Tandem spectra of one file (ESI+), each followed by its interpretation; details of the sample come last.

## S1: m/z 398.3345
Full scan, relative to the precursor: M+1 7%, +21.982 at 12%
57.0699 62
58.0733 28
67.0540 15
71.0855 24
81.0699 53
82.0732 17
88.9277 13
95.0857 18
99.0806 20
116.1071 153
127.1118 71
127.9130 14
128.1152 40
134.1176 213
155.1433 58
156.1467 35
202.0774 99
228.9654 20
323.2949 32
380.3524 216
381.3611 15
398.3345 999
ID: The ion is C24H45O4+. What was isolated is the M+1 isotope of that ion. Retention 1139 s. Collision energy 23.

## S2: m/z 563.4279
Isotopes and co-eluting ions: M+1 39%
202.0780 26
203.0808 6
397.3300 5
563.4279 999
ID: The ion is C32H60NaO6+. This ion alone may not settle the call. Retention 1139 s. Collision energy 23.

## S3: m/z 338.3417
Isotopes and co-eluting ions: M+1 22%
71.0855 12 C5H11+
81.0700 13 C6H9+
83.0858 14 C6H11+
95.0863 10 C7H11+
97.1012 19 C7H13+
109.1013 17 C8H13+
111.1168 11 C8H15+
125.1329 10 C9H17+
128.1074 12 C7H14NO+
139.0287 10
142.1225 13 C8H16NO+
163.1483 11 C12H19+
202.0782 56
256.2638 12 C16H34NO+ (C6H10 lost)
303.3044 54 C22H39+ (H2O + NH3 lost)
320.0106 11
321.2115 10
321.3151 91 C22H41O+ (NH3 lost)
338.3419 999 C22H44NO+ precursor
ID: Tentatively the lipid FA 22:1 amide (C22H43NO, [M+H]+). Confidence 0.52. Retention 1139 s. Collision energy 23.

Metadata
Sample origin: Homo sapiens
MS platform: Thermo Orbitrap Exploris 240
Study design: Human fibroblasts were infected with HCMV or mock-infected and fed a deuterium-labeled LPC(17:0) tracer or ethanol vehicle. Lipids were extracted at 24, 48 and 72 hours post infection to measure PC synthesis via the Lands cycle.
Material: cultured fibroblast cells
Strain: HFF-hTERT fibroblasts
Time: 24 hours post infection
Treatment: HCMV infection (TB40/E-GFP)
Title: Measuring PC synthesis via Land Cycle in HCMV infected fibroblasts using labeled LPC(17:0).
